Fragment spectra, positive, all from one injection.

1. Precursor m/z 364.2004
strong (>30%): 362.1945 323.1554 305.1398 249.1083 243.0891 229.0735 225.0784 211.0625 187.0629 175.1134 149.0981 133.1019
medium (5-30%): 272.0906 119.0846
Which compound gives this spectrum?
By mass alone: 133.1019 C10H13+. Retention time: 4.3 min.

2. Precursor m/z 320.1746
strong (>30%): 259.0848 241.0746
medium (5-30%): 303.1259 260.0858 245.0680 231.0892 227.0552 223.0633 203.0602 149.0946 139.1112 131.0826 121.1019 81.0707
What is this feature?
By mass alone: 121.1019 C9H13+, 81.0707 C6H9+. Retention time: 4.4 min.

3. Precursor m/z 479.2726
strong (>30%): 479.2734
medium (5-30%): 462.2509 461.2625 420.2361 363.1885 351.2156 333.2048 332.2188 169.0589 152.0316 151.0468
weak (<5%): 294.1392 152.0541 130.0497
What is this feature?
Neutral losses: H2O to 461.2625. Retention time: 4.4 min.

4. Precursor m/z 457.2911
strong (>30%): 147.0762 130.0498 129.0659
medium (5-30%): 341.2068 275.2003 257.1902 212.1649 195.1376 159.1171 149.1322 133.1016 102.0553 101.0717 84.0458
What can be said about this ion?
Best ion formula, uncertain: C23H41N2O7+. Estimated probability 0.53. Retention time: 4.4 min.
Peaks:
- 84.0458 C4H6NO+
- 101.0717 C4H9N2O+
- 102.0553 C4H8NO2+
- 129.0659 C5H9N2O2+
- 130.0498 C5H8NO3+
- 133.1016 C10H13+
- 147.0762 C5H11N2O3+
- 149.1322 C11H17+
- 159.1171 C12H15+
- 195.1376 C12H19O2+
- 212.1649 C12H22NO2+
- 275.2003 C18H27O2+
- 341.2068 C17H29N2O5+

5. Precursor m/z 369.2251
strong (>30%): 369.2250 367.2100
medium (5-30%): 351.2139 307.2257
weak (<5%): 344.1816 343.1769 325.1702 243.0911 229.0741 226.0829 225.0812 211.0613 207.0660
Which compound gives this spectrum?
Best ion formula, uncertain: C18H34NaO6+. Retention time: 4.5 min.

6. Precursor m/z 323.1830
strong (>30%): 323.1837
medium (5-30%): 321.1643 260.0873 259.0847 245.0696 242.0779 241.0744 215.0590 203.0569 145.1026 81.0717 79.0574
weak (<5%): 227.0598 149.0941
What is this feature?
By mass alone: 145.1026 C11H13+. Retention time: 4.4 min.

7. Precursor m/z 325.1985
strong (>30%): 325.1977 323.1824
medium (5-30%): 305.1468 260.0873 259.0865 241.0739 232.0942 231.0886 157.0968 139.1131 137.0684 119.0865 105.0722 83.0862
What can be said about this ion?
By mass alone: 139.1131 C9H15O+, 119.0865 C9H11+, 83.0862 C6H11+. Retention time: 4.6 min.

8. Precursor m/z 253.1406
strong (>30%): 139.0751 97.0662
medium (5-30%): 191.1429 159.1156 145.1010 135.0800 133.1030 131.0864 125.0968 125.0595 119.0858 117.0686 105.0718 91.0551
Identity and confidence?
Best ion formula, uncertain: C12H22NaO4+. This spectrum alone may not be enough to confirm it. Estimated probability 0.60. Retention time: 4.2 min.
Peaks:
- 91.0551 C7H7+
- 97.0662 C6H9O+
- 119.0858 C9H11+
- 125.0595 C7H9O2+
- 125.0968 C8H13O+
- 131.0864 C10H11+
- 135.0800 C9H11O+
- 139.0751 C8H11O2+
- 145.1010 C11H13+

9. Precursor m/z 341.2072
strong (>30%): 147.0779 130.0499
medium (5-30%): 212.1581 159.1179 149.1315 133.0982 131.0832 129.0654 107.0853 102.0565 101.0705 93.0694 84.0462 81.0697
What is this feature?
C17H29N2O5+; most likely C17H28N2O5 as [M+H]+. No structure assigned. Estimated probability 0.77. Retention time: 4.6 min.
Peaks:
- 81.0697 C6H9+
- 93.0694 C7H9+
- 101.0705 C4H9N2O+
- 107.0853 C8H11+
- 129.0654 C5H9N2O2+
- 130.0499 C5H8NO3+
- 133.0982 C5H13N2O2+
- 147.0779 C5H11N2O3+
- 149.1315 C11H17+
- 159.1179 C12H15+

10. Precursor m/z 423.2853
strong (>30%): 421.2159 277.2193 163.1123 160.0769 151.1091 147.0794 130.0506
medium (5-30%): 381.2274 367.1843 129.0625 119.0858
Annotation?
Best ion formula, uncertain: C23H39N2O5+. Estimated probability 0.66. Retention time: 4.6 min.
Peaks:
- 119.0858 C9H11+
- 130.0506 C5H8NO3+
- 147.0794 C10H11O+
- 151.1091 C5H15N2O3+
- 160.0769 C10H10NO+
- 163.1123 C11H15O+

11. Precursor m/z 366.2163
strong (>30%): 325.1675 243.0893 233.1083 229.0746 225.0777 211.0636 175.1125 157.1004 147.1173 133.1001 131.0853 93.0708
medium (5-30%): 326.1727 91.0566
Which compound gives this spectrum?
By mass alone: 147.1173 C11H15+, 93.0708 C7H9+. Retention time: 4.5 min.

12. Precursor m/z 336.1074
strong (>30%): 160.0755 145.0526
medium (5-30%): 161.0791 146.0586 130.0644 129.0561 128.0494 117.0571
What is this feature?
Tentatively COn1cc(CC2(O)C(=O)OC3C(O)COC32O)c2ccccc21 or a related isomer (C16H17NO7, [M+H]+). Estimated probability 0.53. Retention time: 4.3 min.
Chance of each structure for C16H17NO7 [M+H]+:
- 0.53 COn1cc(CC2(O)C(=O)OC3C(O)COC32O)c2ccccc21
- 0.47 other
Peaks:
- 128.0494 C9H6N+
- 129.0561 C6H9O3+
- 130.0644 C9H8N+
- 160.0755 C10H10NO+

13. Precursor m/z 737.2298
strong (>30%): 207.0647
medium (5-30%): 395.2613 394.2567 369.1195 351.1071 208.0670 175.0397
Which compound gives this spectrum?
C34H41O18+; most likely C34H42O19 as [M+H-H2O]+. No structure assigned. Estimated probability 0.93. Retention time: 4.5 min.
Chance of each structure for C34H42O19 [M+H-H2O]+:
- 0.06 1,2-Disinapoylgentiobiose, COc1cc(C=CC(=O)OC2OC(COC3OC(CO)C(O)C(O)C3O)C(O)C(O)C2OC(=O)C=Cc2cc(OC)c(O)c(OC)c2)cc(OC)c1O
- 0.06 3',6-Disinapoylsucrose, COc1cc(C=CC(=O)OCC2OC(OC3(CO)OC(CO)C(O)C3OC(=O)C=Cc3cc(OC)c(O)c(OC)c3)C(O)C(O)C2O)cc(OC)c1O
- 0.03 COc1cc(C=CC(=O)OCC2OC(CO)(OC3OC(CO)C(O)C(OC(=O)C=Cc4cc(OC)c(O)c(OC)c4)C3O)C(O)C2O)cc(OC)c1O
- 0.85 other
Peaks:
- 175.0397 C10H7O3+
- 207.0647 C11H11O4+
- 351.1071 C17H19O8+
- 369.1195 C17H21O9+

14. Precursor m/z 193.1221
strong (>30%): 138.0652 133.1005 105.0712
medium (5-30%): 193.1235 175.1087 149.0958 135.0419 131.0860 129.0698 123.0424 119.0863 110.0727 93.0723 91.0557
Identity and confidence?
Best ion formula, uncertain: C12H17O2+. This spectrum alone may not be enough to confirm it. Estimated probability 0.78. Retention time: 4.5 min.
Peaks:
- 105.0712 C8H9+
- 119.0863 C9H11+
- 129.0698 C10H9+
- 131.0860 C10H11+
- 133.1005 C10H13+
- 149.0958 C10H13O+
- 193.1235 precursor

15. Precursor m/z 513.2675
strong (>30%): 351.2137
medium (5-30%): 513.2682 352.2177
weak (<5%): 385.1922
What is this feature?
C24H42NaO10+; most likely C24H42O10 as [M+Na]+. No structure assigned. Estimated probability 0.80. Retention time: 4.5 min.
Peaks:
- 351.2137 C18H32NaO5+
- 513.2682 precursor

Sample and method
Source given for the study: food metagenome
Acquired on: maXis
Preparation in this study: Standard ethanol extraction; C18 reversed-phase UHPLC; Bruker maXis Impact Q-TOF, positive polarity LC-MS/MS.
Sample: material: cauliflower; extract: ethanol; method: C18 RP-UHPLC, positive mode, maXis Impact; treatment: raw
Title: GFOP - Food - Plate12 fruit vegetable
